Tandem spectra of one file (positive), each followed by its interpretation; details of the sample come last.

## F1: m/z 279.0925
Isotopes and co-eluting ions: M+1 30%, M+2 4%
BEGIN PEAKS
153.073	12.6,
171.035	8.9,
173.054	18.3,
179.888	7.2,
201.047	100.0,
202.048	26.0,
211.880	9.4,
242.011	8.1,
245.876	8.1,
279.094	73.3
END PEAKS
Tentatively Triphenylphosphine oxide, O=P(c1ccccc1)(c1ccccc1)c1ccccc1 (C18H15OP, [M+H]+). Retention time: 28 s. Energy setting: 15.
Structure candidates for C18H15OP [M+H]+, most likely first: 0.62 Triphenylphosphine oxide, O=P(c1ccccc1)(c1ccccc1)c1ccccc1 | 0.38 none of these
Peaks: 279.094 = C18H16OP+ (precursor) | 201.047 = C12H10OP+ loss of C6H6

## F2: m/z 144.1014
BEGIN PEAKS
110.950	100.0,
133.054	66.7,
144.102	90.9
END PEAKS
Tentative composition C7H14NO2+. Another ion of the same compound would help confirm this. The spectrum may be mixed. Retention time: 33 s. Energy setting: 15.

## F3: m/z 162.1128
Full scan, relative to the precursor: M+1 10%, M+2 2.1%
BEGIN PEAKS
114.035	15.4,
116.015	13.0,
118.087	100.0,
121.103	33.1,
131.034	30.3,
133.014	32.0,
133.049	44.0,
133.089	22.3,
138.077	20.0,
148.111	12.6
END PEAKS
The ion is C7H16NO3+. A better scan would help confirm this. Some main peaks are unassigned, so the spectrum may be mixed. Retention time: 44 s. Energy setting: 15.

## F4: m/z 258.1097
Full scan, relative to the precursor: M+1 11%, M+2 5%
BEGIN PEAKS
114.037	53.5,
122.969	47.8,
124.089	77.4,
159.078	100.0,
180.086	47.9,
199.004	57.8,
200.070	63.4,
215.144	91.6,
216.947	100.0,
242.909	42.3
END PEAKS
The ion is C8H21NO6P+. Another ion of the same compound would help confirm this. Some main peaks are unassigned, so the spectrum may be mixed. Retention time: 45 s. Energy setting: 15.

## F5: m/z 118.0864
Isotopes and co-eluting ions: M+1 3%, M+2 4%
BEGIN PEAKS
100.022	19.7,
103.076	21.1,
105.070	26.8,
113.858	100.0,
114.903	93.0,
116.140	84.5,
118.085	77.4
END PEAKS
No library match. No formula scored well. Retention time: 51 s. Energy setting: 15.

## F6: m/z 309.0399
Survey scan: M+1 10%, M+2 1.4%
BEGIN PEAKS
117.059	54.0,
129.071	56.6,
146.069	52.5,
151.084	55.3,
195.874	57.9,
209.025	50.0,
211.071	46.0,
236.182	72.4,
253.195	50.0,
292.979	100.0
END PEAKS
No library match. No formula scored well. Retention time: 70 s. Energy setting: 15.

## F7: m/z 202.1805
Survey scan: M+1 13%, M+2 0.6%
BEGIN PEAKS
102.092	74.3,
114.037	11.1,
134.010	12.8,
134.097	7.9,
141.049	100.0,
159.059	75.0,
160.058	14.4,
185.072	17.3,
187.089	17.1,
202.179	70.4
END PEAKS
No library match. No formula scored well. Retention time: 92 s. Energy setting: 15.

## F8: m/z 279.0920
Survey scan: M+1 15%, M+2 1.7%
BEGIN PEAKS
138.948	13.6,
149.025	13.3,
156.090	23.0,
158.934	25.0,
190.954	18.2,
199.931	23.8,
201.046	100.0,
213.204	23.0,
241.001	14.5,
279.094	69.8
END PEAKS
Tentatively Triphenylphosphine oxide, O=P(c1ccccc1)(c1ccccc1)c1ccccc1 (C18H15OP, [M+H]+). Some main peaks are unassigned, so the spectrum may be mixed. Retention time: 104 s. Energy setting: 15.

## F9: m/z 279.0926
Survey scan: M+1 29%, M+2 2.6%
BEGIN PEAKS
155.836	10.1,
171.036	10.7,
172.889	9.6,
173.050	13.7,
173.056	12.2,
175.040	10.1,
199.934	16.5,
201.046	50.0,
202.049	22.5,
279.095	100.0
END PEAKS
Tentatively Triphenylphosphine oxide, O=P(c1ccccc1)(c1ccccc1)c1ccccc1 (C18H15OP, [M+H]+). Retention time: 139 s. Energy setting: 15.

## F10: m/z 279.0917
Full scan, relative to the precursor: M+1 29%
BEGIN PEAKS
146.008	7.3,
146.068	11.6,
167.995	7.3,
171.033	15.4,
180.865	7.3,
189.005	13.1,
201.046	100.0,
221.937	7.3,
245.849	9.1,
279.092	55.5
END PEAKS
Tentatively Triphenylphosphine oxide, O=P(c1ccccc1)(c1ccccc1)c1ccccc1 (C18H15OP, [M+H]+). Retention time: 175 s. Energy setting: 15.
Structure candidates for C18H15OP [M+H]+, most likely first: 0.62 Triphenylphosphine oxide, O=P(c1ccccc1)(c1ccccc1)c1ccccc1 | 0.38 none of these
Peaks: 279.092 = C18H16OP+ (precursor) | 201.046 = C12H10OP+ loss of C6H6

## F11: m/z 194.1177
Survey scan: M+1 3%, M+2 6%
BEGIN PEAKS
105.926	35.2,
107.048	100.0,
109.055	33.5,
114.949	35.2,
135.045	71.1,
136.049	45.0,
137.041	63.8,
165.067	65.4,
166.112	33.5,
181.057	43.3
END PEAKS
Tentative composition C11H16NO2+. This spectrum alone may not be enough to confirm it. Some main peaks are unassigned, so the spectrum may be mixed. Retention time: 209 s. Energy setting: 15.

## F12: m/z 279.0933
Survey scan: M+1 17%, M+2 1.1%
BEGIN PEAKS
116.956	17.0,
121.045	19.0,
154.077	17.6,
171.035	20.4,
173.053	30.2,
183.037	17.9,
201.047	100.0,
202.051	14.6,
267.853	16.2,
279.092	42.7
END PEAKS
Tentatively Triphenylphosphine oxide, O=P(c1ccccc1)(c1ccccc1)c1ccccc1 (C18H15OP, [M+H]+). Retention time: 209 s. Energy setting: 15.

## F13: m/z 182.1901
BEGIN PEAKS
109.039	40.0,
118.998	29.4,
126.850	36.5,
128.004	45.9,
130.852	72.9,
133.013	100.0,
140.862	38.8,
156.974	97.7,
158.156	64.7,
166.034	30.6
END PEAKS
Tentative composition C12H24N+. Some main peaks are unassigned, so the spectrum may be mixed. The spectrum may be mixed. Retention time: 231 s. Energy setting: 15.

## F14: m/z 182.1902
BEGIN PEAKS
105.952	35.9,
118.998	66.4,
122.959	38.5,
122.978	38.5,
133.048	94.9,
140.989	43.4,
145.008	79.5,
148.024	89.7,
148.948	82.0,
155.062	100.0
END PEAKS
Tentative composition C12H24N+. Some main peaks are unassigned, so the spectrum may be mixed. The spectrum may be mixed. Retention time: 252 s. Energy setting: 15.

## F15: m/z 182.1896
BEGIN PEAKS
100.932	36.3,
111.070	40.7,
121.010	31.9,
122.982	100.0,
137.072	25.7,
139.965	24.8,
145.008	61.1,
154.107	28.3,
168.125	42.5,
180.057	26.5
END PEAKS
Tentative composition C12H24N+. Some main peaks are unassigned, so the spectrum may be mixed. The spectrum may be mixed. Retention time: 277 s. Energy setting: 15.

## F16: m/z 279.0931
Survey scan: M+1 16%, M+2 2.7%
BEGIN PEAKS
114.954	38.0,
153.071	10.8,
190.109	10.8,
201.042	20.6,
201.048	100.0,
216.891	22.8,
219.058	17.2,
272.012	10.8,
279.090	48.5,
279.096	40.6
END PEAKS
The ion is C18H16OP+. A better scan would help confirm this. Retention time: 282 s. Energy setting: 15.

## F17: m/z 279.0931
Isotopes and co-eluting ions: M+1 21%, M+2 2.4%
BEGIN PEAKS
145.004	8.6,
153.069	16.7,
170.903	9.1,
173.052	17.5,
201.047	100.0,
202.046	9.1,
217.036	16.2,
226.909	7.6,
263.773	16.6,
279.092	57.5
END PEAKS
Tentatively Triphenylphosphine oxide, O=P(c1ccccc1)(c1ccccc1)c1ccccc1 (C18H15OP, [M+H]+). Class: Benzene and substituted derivatives. Retention time: 324 s. Energy setting: 15.
Structure candidates for C18H15OP [M+H]+, most likely first: 0.62 Triphenylphosphine oxide, O=P(c1ccccc1)(c1ccccc1)c1ccccc1 | 0.38 none of these
Peaks: 279.092 = C18H16OP+ (precursor) | 201.047 = C12H10OP+ loss of C6H6

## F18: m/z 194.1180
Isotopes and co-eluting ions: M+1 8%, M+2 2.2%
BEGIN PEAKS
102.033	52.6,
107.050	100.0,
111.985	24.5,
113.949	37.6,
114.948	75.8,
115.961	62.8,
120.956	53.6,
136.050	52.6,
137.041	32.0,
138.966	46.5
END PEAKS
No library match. No formula scored well. Retention time: 344 s. Energy setting: 15.

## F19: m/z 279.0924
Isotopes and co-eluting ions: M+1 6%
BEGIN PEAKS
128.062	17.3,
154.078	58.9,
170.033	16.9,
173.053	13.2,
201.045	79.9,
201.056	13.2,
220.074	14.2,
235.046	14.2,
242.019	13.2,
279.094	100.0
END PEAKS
Tentatively Triphenylphosphine oxide, O=P(c1ccccc1)(c1ccccc1)c1ccccc1 (C18H15OP, [M+H]+). Retention time: 378 s. Energy setting: 15.

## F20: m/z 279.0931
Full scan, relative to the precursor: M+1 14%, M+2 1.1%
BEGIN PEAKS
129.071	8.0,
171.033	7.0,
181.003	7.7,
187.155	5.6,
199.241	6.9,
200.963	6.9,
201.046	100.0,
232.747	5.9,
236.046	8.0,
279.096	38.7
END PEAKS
Tentatively Triphenylphosphine oxide, O=P(c1ccccc1)(c1ccccc1)c1ccccc1 (C18H15OP, [M+H]+). Class: Benzene and substituted derivatives. Retention time: 460 s. Energy setting: 15.
Structure candidates for C18H15OP [M+H]+, most likely first: 0.62 Triphenylphosphine oxide, O=P(c1ccccc1)(c1ccccc1)c1ccccc1 | 0.04 4-diphenylphosphanylphenol, Oc1ccc(P(c2ccccc2)c2ccccc2)cc1 | 0.04 5-phenyl-8,9-dihydrobenzo[b]phosphindole 5-oxide, O=P1(c2ccccc2)C2=C(CCC=C2)c2ccccc21 | 0.30 none of these
Peaks: 279.096 = C18H16OP+ (precursor) | 201.046 = C12H10OP+ loss of C6H6

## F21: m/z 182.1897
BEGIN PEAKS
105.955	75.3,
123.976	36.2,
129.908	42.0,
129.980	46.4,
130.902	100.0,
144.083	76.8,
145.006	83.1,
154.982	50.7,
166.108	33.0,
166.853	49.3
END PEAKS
Tentative composition C12H24N+. Some main peaks are unassigned, so the spectrum may be mixed. The spectrum may be mixed. Retention time: 472 s. Energy setting: 15.

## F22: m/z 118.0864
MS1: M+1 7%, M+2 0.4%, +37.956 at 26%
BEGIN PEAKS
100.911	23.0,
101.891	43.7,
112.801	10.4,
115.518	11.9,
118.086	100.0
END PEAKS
Tentative composition C5H12NO2+. A better scan would help confirm this. Retention time: 490 s. Energy setting: 15.

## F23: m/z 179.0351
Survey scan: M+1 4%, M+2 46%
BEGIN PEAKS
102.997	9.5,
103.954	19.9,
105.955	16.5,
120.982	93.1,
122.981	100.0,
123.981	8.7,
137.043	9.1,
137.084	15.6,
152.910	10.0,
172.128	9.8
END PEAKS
Likely inorganic or metal-containing ion. Retention time: 491 s. Energy setting: 15.

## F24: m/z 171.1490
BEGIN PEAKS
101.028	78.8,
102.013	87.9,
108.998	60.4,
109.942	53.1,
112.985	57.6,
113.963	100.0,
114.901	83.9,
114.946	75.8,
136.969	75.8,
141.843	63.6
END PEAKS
Tentative composition C9H19N2O+. A better scan would help confirm this. Some main peaks are unassigned, so the spectrum may be mixed. The spectrum may be mixed. Retention time: 510 s. Energy setting: 15.

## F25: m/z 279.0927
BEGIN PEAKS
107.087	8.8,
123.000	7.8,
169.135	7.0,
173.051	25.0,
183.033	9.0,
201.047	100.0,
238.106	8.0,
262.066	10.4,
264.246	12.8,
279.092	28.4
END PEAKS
Tentatively Triphenylphosphine oxide, O=P(c1ccccc1)(c1ccccc1)c1ccccc1 (C18H15OP, [M+H]+). Class: Benzene and substituted derivatives. Retention time: 564 s. Energy setting: 15.
Structure candidates for C18H15OP [M+H]+, most likely first: 0.62 Triphenylphosphine oxide, O=P(c1ccccc1)(c1ccccc1)c1ccccc1 | 0.38 none of these
Peaks: 279.092 = C18H16OP+ (precursor) | 201.047 = C12H10OP+ loss of C6H6 | 123.000 = C6H4OP+

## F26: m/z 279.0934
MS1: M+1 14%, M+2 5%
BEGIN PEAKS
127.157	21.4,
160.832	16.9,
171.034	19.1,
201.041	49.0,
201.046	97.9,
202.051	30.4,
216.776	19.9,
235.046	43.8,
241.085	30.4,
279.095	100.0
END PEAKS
The ion is C18H16OP+. A better scan would help confirm this. Some main peaks are unassigned, so the spectrum may be mixed. Retention time: 596 s. Energy setting: 15.

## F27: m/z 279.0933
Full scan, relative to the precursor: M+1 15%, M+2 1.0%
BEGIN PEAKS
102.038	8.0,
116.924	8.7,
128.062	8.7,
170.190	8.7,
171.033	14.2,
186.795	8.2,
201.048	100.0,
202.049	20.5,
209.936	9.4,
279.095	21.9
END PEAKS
Tentatively Triphenylphosphine oxide, O=P(c1ccccc1)(c1ccccc1)c1ccccc1 (C18H15OP, [M+H]+). Class: Benzene and substituted derivatives. A better scan would help confirm this. Retention time: 626 s. Energy setting: 15.
Structure candidates for C18H15OP [M+H]+, most likely first: 0.70 Triphenylphosphine oxide, O=P(c1ccccc1)(c1ccccc1)c1ccccc1 | 0.30 none of these
Peaks: 279.095 = C18H16OP+ (precursor) | 201.048 = C12H10OP+ loss of C6H6

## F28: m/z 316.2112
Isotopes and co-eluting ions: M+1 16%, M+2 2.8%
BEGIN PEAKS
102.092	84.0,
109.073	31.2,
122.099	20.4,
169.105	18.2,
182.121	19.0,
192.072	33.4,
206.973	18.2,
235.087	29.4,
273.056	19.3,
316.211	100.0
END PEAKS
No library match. No formula scored well. Retention time: 706 s. Energy setting: 15.

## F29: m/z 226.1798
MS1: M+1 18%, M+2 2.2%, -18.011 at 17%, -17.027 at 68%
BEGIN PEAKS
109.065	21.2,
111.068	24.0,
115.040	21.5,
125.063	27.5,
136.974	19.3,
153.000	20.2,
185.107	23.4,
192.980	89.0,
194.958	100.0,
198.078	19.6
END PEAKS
Tentative composition C13H24NO2+. A better scan would help confirm this. Some main peaks are unassigned, so the spectrum may be mixed. Retention time: 731 s. Energy setting: 15.

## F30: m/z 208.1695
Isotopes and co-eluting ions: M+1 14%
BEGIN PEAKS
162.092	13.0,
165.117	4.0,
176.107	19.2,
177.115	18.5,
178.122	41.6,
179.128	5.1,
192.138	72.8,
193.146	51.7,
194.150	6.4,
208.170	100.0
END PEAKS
Tentative composition C13H22NO+. Retention time: 739 s. Energy setting: 15.
Structure candidates for C13H21NO [M+H]+, most likely first: 0.13 CC(C)(C)c1ccc(O)c(C(C)(C)C)n1 (in silico) | 0.87 none of these
Peaks: 208.170 = C13H22NO+ (precursor) | 193.146 = C12H19NO+• | 192.138 = C12H18NO+ loss of CH4 | 178.122 = C11H16NO+ loss of C2H6

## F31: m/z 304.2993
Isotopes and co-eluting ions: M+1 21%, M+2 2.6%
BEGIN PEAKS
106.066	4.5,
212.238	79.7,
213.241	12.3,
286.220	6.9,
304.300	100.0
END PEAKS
[M]+ of C21H38N; a weak lead is Benzododecinium, CCCCCCCCCCCC[N+](C)(C)Cc1ccccc1 or something close to it. Retention time: 816 s. Energy setting: 15.
Structure candidates for C21H38N [M]+, most likely first: 0.56 Benzododecinium, CCCCCCCCCCCC[N+](C)(C)Cc1ccccc1 | 0.04 benzyl-decyl-diethylazanium, CCCCCCCCCC[N+](CC)(CC)Cc1ccccc1 | 0.40 none of these
Peaks: 304.300 = C21H38N+ (precursor) | 212.238 = C14H30N+ loss of C7H8 | 106.066 = C7H8N+

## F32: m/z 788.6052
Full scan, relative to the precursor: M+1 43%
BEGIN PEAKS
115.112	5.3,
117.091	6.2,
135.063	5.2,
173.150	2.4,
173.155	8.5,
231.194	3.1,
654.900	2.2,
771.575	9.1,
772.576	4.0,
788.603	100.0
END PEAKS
Tentative composition C44H85NO8P+. What was isolated is the M+2 isotope of that ion. Retention time: 847 s. Energy setting: 15.

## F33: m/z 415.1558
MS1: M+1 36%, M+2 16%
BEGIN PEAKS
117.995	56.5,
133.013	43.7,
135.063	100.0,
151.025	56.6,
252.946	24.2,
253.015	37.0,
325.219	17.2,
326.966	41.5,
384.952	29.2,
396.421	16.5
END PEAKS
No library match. No formula scored well. Retention time: 890 s. Energy setting: 15.

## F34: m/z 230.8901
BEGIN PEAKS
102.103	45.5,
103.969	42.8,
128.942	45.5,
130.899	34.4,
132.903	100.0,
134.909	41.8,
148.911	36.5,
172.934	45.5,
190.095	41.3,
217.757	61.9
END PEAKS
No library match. No formula scored well. Retention time: 981 s. Energy setting: 15.

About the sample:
Instrument: Waters SYNAPT G2-S
